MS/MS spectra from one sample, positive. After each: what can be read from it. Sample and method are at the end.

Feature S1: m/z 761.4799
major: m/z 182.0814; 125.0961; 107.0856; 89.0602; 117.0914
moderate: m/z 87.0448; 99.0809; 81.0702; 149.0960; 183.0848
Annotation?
Ion formula probably C38H69N2O13+. Confidence 0.58. tR 14.8 min.
Fragment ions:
- 182.0814 C9H12NO3+
- 149.0960 C10H13O+
- 125.0961 C8H13O+
- 117.0914 C6H13O2+
- 107.0856 C8H11+
- 99.0809 C6H11O+
- 89.0602 C4H9O2+
- 87.0448 C4H7O2+
- 81.0702 C6H9+

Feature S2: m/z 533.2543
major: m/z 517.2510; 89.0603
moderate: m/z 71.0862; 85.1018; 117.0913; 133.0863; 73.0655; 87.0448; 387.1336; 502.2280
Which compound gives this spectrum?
Ion C33H33N4O3+, likely [M+H]+ of C33H32N4O3; structure open. Likely class: Tetrapyrroles and derivatives. This scan alone may not settle the call. Confidence 0.74. tR 14.8 min.
Fragment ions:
- 117.0913 C6H13O2+
- 87.0448 C4H7O2+
- 85.1018 C6H13+
- 73.0655 C4H9O+
- 71.0862 C5H11+

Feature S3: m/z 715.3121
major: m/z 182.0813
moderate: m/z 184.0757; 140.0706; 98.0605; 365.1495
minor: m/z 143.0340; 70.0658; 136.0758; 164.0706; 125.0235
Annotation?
By mass alone: 143.0340 C6H7O4+, 140.0706 C7H10NO2+, 136.0758 C8H10NO+, 125.0235 C6H5O3+, 98.0605 C5H8NO+. Formula candidates: C29H51N2O18+ 0.14. tR 14.9 min.

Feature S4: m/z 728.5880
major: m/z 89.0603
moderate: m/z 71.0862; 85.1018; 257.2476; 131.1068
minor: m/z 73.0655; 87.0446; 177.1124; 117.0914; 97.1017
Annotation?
[M+NH4]+ of C38H78O11; a weak lead is CCCCCCCCCCCCOCC(C)OCC(C)OCC(C)OCC(C)OCC(C)OCC(C)OCCOCCOCCOCCO or something close to it. Likely class: Organooxygen compounds. Confidence 0.51. tR 14.9 min.
Fragment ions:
- 257.2476 C16H33O2+
- 131.1068 C7H15O2+
- 117.0914 C6H13O2+
- 97.1017 C7H13+
- 87.0446 C4H7O2+
- 85.1018 C6H13+
- 73.0655 C4H9O+
- 71.0862 C5H11+

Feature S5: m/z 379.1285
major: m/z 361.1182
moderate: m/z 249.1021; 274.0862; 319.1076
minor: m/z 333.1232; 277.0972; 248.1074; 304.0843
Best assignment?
Ion C21H19N2O5+, likely [M+H]+ of C21H18N2O5; structure open. Confidence 0.89. tR 14.9 min.
Fragment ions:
- 361.1182 C21H17N2O4+
- 333.1232 C20H17N2O3+
- 319.1076 C19H15N2O3+
- 277.0972 C17H13N2O2+
- 274.0862 C18H12NO2+
- 249.1021 C16H13N2O+
- 248.1074 C17H14NO+

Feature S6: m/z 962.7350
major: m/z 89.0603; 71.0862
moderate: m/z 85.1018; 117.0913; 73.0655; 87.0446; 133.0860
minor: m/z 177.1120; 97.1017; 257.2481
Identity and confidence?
Ion formula probably C49H104NO16+. Confidence 0.72. tR 14.9 min.
Fragment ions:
- 257.2481 C16H33O2+
- 177.1120 C8H17O4+
- 133.0860 C6H13O3+
- 117.0913 C6H13O2+
- 97.1017 C7H13+
- 89.0603 C4H9O2+
- 87.0446 C4H7O2+
- 85.1018 C6H13+
- 73.0655 C4H9O+
- 71.0862 C5H11+

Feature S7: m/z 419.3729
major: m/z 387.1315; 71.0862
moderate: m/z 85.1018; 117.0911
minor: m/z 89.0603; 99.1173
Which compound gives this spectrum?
Ion formula C24H51O5+; adduct and structure open. Likely class: Organooxygen compounds. Confidence 0.98. tR 14.9 min.
Fragment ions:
- 117.0911 C6H13O2+
- 99.1173 C7H15+
- 85.1018 C6H13+
- 71.0862 C5H11+

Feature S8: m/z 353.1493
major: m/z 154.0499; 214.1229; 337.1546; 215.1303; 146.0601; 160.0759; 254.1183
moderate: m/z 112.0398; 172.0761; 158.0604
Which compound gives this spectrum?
Formula candidates: C20H21N2O4+ 0.82. If right, neutral C20H20N2O4, [M+H]+. Assuming C20H21N2O4+: fragments: 254.1183 C16H16NO2+, 214.1229 C14H16NO+, 172.0761 C11H10NO+, 160.0759 C10H10NO+, 158.0604 C10H8NO+, 154.0499 C7H8NO3+, 146.0601 C9H8NO+, 112.0398 C5H6NO2+. tR 14.9 min.

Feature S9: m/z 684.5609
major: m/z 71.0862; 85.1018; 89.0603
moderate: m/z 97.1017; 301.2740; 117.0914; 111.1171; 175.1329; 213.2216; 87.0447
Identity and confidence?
[M+NH4]+ of C36H74O10; a weak lead is CCCCCCCCCCCCCOCC(C)OCC(C)OCC(C)OCC(C)OCC(C)OCCOCCOCCOCCO or something close to it. Likely class: Organooxygen compounds. Confidence 0.52. tR 15.0 min.
Fragment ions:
- 301.2740 C18H37O3+
- 213.2216 C14H29O+
- 175.1329 C9H19O3+
- 117.0914 C6H13O2+
- 111.1171 C8H15+
- 97.1017 C7H13+
- 87.0447 C4H7O2+
- 85.1018 C6H13+
- 71.0862 C5H11+

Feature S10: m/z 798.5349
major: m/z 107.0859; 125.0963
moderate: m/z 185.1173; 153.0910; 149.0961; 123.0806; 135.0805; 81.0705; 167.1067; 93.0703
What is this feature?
[M+NH4]+ of C43H72O12; a weak lead is COC(=O)C(C)C1OC(CC2CC(OC)C(C)C3(O2)OC(C)(C2CCC(C)(C4OC(C5OC(O)(COC(C)=O)C(C)CC5C)CC4C)O2)CC3C)CCC1C or something close to it. Confidence 0.51. tR 15.0 min.
Fragment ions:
- 185.1173 C10H17O3+
- 167.1067 C10H15O2+
- 153.0910 C9H13O2+
- 149.0961 C10H13O+
- 135.0805 C9H11O+
- 125.0963 C8H13O+
- 123.0806 C8H11O+
- 107.0859 C8H11+
- 93.0703 C7H9+
- 81.0705 C6H9+
Possible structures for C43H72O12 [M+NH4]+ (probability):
- 0.27 COC(=O)C(C)C1OC(CC2CC(OC)C(C)C3(O2)OC(C)(C2CCC(C)(C4OC(C5OC(O)(COC(C)=O)C(C)CC5C)CC4C)O2)CC3C)CCC1C
- 0.03 COC1CC(CC2CCC(C)C(C(C)C(=O)O)O2)OC2(OC(C)(C3CCC(C)(C4OC(C5OC(COC(C)=O)(OC)C(C)CC5C)CC4C)O3)CC2C)C1C (in silico)
- 0.70 other

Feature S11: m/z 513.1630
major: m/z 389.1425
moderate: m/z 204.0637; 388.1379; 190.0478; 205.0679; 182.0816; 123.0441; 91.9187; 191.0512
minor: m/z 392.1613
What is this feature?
Ion formula probably C27H26N2NaO7+. This ion alone may not settle the call. tR 15.0 min.

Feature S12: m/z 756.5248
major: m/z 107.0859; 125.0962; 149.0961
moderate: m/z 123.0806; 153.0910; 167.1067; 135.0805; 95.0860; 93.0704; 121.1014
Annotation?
[M+NH4]+ of C41H70O11; a weak lead is COCC1(O)OC(C2CC(C)C(C3(C)CCC(C4(C)CC(C)C5(OC(CC6CCC(C)C(C(C)C(=O)O)O6)CC(OC)C5C)O4)O3)O2)C(C)CC1C or something close to it. Confidence 0.52. tR 15.0 min.
Fragment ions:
- 167.1067 C10H15O2+
- 153.0910 C9H13O2+
- 149.0961 C10H13O+
- 135.0805 C9H11O+
- 125.0962 C8H13O+
- 123.0806 C8H11O+
- 121.1014 C9H13+
- 107.0859 C8H11+
- 95.0860 C7H11+
- 93.0704 C7H9+

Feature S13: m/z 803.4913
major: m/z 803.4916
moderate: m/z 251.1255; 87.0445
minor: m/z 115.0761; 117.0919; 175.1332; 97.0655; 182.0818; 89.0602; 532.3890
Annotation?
[M+Na]+ of C43H72O12; a weak lead is COC(=O)C(C)C1OC(CC2CC(OC)C(C)C3(O2)OC(C)(C2CCC(C)(C4OC(C5OC(O)(COC(C)=O)C(C)CC5C)CC4C)O2)CC3C)CCC1C or something close to it. This ion alone may not settle the call. Confidence 0.51. tR 15.0 min.
Fragment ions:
- 803.4916 precursor
- 532.3890 C34H53NaO3+•
- 251.1255 C12H20NaO4+
- 175.1332 C9H19O3+
- 117.0919 C6H13O2+
- 115.0761 C6H11O2+
- 97.0655 C6H9O+
- 87.0445 C4H7O2+

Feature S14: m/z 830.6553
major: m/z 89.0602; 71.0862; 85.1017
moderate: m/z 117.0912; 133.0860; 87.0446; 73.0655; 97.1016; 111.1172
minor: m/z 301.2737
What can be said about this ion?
Ion formula probably C43H92NO13+. Confidence 0.61. tR 15.1 min.
Fragment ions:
- 301.2737 C18H37O3+
- 133.0860 C6H13O3+
- 117.0912 C6H13O2+
- 111.1172 C8H15+
- 97.1016 C7H13+
- 89.0602 C4H9O2+
- 87.0446 C4H7O2+
- 85.1017 C6H13+
- 73.0655 C4H9O+
- 71.0862 C5H11+

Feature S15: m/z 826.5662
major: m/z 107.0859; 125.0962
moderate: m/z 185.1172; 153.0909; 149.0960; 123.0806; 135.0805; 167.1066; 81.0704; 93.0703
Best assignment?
[M+NH4]+ of C45H76O12; a weak lead is COC1CC(CC2CCC(C)C(C(C)C(=O)O)O2)OC2(OC(C)(C3CCC(C)(C4OC(C5OC(COC(=O)C(C)C)(OC)C(C)CC5C)CC4C)O3)CC2C)C1C or something close to it. Confidence 0.51. tR 15.1 min.
Fragment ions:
- 185.1172 C10H17O3+
- 167.1066 C10H15O2+
- 153.0909 C9H13O2+
- 149.0960 C10H13O+
- 135.0805 C9H11O+
- 125.0962 C8H13O+
- 123.0806 C8H11O+
- 107.0859 C8H11+
- 93.0703 C7H9+
- 81.0704 C6H9+
Possible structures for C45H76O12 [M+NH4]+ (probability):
- 0.18 COC1CC(CC2CCC(C)C(C(C)C(=O)O)O2)OC2(OC(C)(C3CCC(C)(C4OC(C5OC(COC(=O)C(C)C)(OC)C(C)CC5C)CC4C)O3)CC2C)C1C
- 0.03 COC(=O)C(C)C1OC(CC2CC(OC)C(C)C3(O2)OC(C)(C2CCC(C)(C4OC(C5OC(O)(COC(=O)C(C)C)C(C)CC5C)CC4C)O2)CC3C)CCC1C (in silico)
- 0.79 other

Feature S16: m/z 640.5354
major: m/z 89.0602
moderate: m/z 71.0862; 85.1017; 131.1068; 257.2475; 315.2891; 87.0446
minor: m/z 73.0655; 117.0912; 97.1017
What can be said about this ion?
Ion C34H74NO9+, likely [M+NH4]+ of C34H70O9; structure open. Likely class: Organooxygen compounds. Confidence 0.95. tR 15.1 min.
Fragment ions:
- 315.2891 C19H39O3+
- 257.2475 C16H33O2+
- 131.1068 C7H15O2+
- 117.0912 C6H13O2+
- 97.1017 C7H13+
- 87.0446 C4H7O2+
- 85.1017 C6H13+
- 73.0655 C4H9O+
- 71.0862 C5H11+
Possible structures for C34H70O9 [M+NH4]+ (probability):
- 0.10 CCCCCCCCCCCCOCC(C)OCC(C)OCC(C)OCC(C)OCC(C)OCC(C)OCCOCCO
- 0.90 other

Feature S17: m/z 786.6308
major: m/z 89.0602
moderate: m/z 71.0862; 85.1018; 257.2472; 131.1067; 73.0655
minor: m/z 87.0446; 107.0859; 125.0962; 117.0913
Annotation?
Ion C41H88NO12+, likely [M+NH4]+ of C41H84O12; structure open. Likely class: Organooxygen compounds. Confidence 0.74. tR 15.1 min.
Fragment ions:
- 257.2472 C16H33O2+
- 131.1067 C7H15O2+
- 125.0962 C8H13O+
- 117.0913 C6H13O2+
- 107.0859 C8H11+
- 87.0446 C4H7O2+
- 85.1018 C6H13+
- 73.0655 C4H9O+
- 71.0862 C5H11+
Possible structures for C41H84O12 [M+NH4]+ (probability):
- 0.45 CCCCCCCCCCCCOCCOCCOCCOCCOCCOCCOCCOCCOCCOCCOCCOCCCCCCC
- 0.10 CCCCCCCCCCCCCCCCOCCOCCOCCOCCOCCOCCOCCOCCOCCOCCOCCOC(C)C
- 0.45 other

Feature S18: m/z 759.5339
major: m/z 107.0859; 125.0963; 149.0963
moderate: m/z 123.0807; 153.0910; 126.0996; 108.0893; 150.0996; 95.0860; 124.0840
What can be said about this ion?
By mass alone: 149.0963 C10H13O+, 125.0963 C8H13O+, 123.0807 C8H11O+, 107.0859 C8H11+, 95.0860 C7H11+. Formula candidates: C52H71O4+ 0.27. tR 15.1 min.

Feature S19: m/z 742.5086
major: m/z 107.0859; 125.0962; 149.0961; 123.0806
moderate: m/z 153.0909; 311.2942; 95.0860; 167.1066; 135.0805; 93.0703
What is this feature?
Tentatively Nigericin, COC1CC(CC2CCC(C)C(C(C)C(=O)O)O2)OC2(OC(C)(C3CCC(C)(C4OC(C5OC(O)(CO)C(C)CC5C)CC4C)O3)CC2C)C1C (C40H68O11, [M+NH4]+). Confidence 0.52. tR 15.2 min.
Fragment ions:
- 311.2942 C20H39O2+
- 167.1066 C10H15O2+
- 153.0909 C9H13O2+
- 149.0961 C10H13O+
- 135.0805 C9H11O+
- 125.0962 C8H13O+
- 123.0806 C8H11O+
- 107.0859 C8H11+
- 95.0860 C7H11+
- 93.0703 C7H9+
Possible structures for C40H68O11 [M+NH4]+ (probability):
- 0.52 Nigericin, COC1CC(CC2CCC(C)C(C(C)C(=O)O)O2)OC2(OC(C)(C3CCC(C)(C4OC(C5OC(O)(CO)C(C)CC5C)CC4C)O3)CC2C)C1C
- 0.12 Abierixin, COC1CC(CC(O)CCC(C)C=C(C)C(=O)O)OC2(OC(C)(C3CCC(C)(C4OC(C5OC(O)(CO)C(C)CC5C)CC4C)O3)CC2C)C1C
- 0.04 CC1CC(C)C(O)(CO)OC1C1CC(C)C(C2(C)CCC(C3(C)CC(C)C4(OC(CC5CCC(C)C(C(C)C(=O)O)O5)CC(CO)C4C)O3)O2)O1
- 0.32 other

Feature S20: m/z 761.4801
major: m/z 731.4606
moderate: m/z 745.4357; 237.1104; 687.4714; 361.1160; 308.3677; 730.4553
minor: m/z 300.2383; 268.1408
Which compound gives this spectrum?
Ion formula C41H70NaO11+; adduct and structure open. This scan alone may not settle the call. tR 15.3 min.

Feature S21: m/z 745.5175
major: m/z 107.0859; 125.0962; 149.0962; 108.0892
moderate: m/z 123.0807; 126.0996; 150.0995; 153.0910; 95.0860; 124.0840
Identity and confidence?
By mass alone: 149.0962 C10H13O+, 125.0962 C8H13O+, 123.0807 C8H11O+, 107.0859 C8H11+, 95.0860 C7H11+. tR 15.3 min.

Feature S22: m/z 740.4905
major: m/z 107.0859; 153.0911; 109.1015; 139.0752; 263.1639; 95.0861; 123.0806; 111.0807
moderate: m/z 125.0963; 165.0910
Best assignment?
Ion formula probably C38H71NNaO11+. This ion alone may not settle the call. Confidence 0.54. tR 15.3 min.
Fragment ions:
- 263.1639 C16H23O3+
- 165.0910 C10H13O2+
- 153.0911 C9H13O2+
- 139.0752 C8H11O2+
- 125.0963 C8H13O+
- 123.0806 C8H11O+
- 111.0807 C7H11O+
- 109.1015 C8H13+
- 107.0859 C8H11+
- 95.0861 C7H11+

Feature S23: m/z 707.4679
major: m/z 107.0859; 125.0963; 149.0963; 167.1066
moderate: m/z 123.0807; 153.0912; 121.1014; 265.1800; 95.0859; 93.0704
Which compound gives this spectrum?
By mass alone: 153.0912 C9H13O2+, 149.0963 C10H13O+, 125.0963 C8H13O+, 123.0807 C8H11O+, 121.1014 C9H13+, 107.0859 C8H11+, 95.0859 C7H11+, 93.0704 C7H9+. Formula candidates: C47H63O5+ 0.32; C35H67N2O12+ 0.09. tR 15.4 min.

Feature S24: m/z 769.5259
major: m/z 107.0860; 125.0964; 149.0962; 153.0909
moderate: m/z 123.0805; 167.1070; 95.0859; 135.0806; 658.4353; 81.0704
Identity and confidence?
By mass alone: 167.1070 C10H15O2+, 149.0962 C10H13O+, 135.0806 C9H11O+, 125.0964 C8H13O+, 123.0805 C8H11O+, 107.0860 C8H11+, 95.0859 C7H11+, 81.0704 C6H9+. tR 15.4 min.

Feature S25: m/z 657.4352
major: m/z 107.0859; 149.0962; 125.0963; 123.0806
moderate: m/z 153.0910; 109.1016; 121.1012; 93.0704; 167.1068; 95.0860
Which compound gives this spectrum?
[M+H]+ of C39H60O8; a weak lead is C=CC=CCCC1OC2CCC3(C)OC4C(O)CC5(C)OC(CCC=C(C)C(C)=CC=O)C(C)CC5OC4CC3OC2CCC1(C)O or something close to it. Confidence 0.51. tR 15.4 min.
Fragment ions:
- 167.1068 C10H15O2+
- 153.0910 C9H13O2+
- 149.0962 C10H13O+
- 125.0963 C8H13O+
- 123.0806 C8H11O+
- 121.1012 C9H13+
- 109.1016 C8H13+
- 107.0859 C8H11+
- 95.0860 C7H11+
- 93.0704 C7H9+
Possible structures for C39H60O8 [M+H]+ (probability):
- 0.15 C=CC=CCCC1OC2CCC3(C)OC4C(O)CC5(C)OC(CCC=C(C)C(C)=CC=O)C(C)CC5OC4CC3OC2CCC1(C)O
- 0.10 C=CC=CCCC1CC(C)(O)CC2OC3CC4OC5CC(C)C(CCC=C(C)C(C)=CC=O)OC5(C)CC(O)C4OC3(C)CCC2O1
- 0.75 other

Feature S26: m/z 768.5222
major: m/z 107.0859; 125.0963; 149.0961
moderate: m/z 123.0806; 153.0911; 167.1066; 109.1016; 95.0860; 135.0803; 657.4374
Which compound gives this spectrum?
By mass alone: 149.0961 C10H13O+, 135.0803 C9H11O+, 125.0963 C8H13O+, 123.0806 C8H11O+, 109.1016 C8H13+, 107.0859 C8H11+, 95.0860 C7H11+. tR 15.5 min.

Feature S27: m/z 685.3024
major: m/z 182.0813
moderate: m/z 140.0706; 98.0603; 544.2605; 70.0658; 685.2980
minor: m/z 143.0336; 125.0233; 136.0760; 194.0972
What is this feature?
By mass alone: 140.0706 C7H10NO2+, 136.0760 C8H10NO+, 125.0233 C6H5O3+, 98.0603 C5H8NO+. Formula candidates: C41H41N4O6+ 0.09. tR 15.5 min.

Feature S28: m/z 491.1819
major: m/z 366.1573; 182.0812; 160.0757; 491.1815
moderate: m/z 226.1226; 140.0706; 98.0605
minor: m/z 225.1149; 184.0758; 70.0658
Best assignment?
Ion C27H27N2O7+, likely [M+H]+ of C27H26N2O7; structure open. Confidence 0.85. tR 15.5 min.
Fragment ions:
- 491.1815 precursor
- 366.1573 C21H22N2O4+•
- 226.1226 C15H16NO+
- 184.0758 C12H10NO+
- 182.0812 C9H12NO3+
- 160.0757 C10H10NO+
- 140.0706 C7H10NO2+
- 98.0605 C5H8NO+
- 70.0658 C4H8N+

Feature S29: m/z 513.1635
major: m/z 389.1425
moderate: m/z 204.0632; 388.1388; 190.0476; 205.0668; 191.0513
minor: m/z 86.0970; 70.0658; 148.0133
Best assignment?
Ion formula probably C27H26N2NaO7+. This ion alone may not settle the call. tR 15.5 min.

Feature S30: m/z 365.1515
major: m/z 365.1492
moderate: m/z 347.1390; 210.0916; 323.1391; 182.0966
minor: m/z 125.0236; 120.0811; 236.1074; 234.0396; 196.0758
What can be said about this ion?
By mass alone: 125.0236 C6H5O3+, 120.0811 C8H10N+. Often a marker: 120.0811 (phenylalanine immonium); isomers are possible. tR 15.6 min.

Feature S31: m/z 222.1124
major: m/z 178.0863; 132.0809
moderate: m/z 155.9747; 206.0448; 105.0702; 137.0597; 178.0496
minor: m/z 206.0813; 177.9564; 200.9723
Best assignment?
Ion C12H16NO3+, likely [M+H]+ of C12H15NO3; structure open. Confidence 0.85. tR 15.6 min.
Fragment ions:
- 206.0813 C11H12NO3+
- 178.0863 C10H12NO2+
- 178.0496 C9H8NO3+
- 137.0597 C8H9O2+
- 132.0809 C9H10N+
- 105.0702 C8H9+

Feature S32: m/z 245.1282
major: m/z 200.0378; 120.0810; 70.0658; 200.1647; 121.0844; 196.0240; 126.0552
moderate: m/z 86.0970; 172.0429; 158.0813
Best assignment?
Ion formula probably C14H17N2O2+. Much of the strong signal is not assigned to this ion. tR 15.6 min.

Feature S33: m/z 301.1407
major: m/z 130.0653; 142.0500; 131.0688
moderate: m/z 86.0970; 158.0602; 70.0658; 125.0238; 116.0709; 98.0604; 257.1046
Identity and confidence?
Neutral losses: C8H13NO5 to 98.0604. By mass alone: 142.0500 C6H8NO3+, 130.0653 C9H8N+, 125.0238 C6H5O3+, 116.0709 C5H10NO2+, 98.0604 C5H8NO+, 86.0970 C5H12N+. Often a marker: 130.0653 (indole methylene), 86.0970 (leucine or isoleucine immonium); isomers are possible. tR 15.7 min.

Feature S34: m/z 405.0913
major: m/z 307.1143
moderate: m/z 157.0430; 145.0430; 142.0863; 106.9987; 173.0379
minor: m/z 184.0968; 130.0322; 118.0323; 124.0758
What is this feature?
[M+H]+ of C12H25N2O7PS2, probably CSSCCNC(=O)CCNC(=O)C(O)C(C)(C)COP(=O)(O)O. Confidence 0.74. tR 15.7 min.
Fragment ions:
- 307.1143 C12H23N2O3S2+ from *CC(C)(C)C(O)C(=O)NCCC(=O)NCCSSC
- 184.0968 C9H14NO3+
- 173.0379 C6H9N2O2S+
- 157.0430 C6H9N2OS+
- 145.0430 C5H9N2OS+
- 142.0863 C7H12NO2+
- 130.0322 C5H8NOS+
- 124.0758 C7H10NO+
- 118.0323 C4H8NOS+
- 106.9987 C3H7S2+
Possible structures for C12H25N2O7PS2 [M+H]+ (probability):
- 0.74 CSSCCNC(=O)CCNC(=O)C(O)C(C)(C)COP(=O)(O)O
- 0.26 other

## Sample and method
Organism listed for the study: Streptomyces
Acquired on: Q Exactive
Genotype: wild type
Extract: methanol
Dataset: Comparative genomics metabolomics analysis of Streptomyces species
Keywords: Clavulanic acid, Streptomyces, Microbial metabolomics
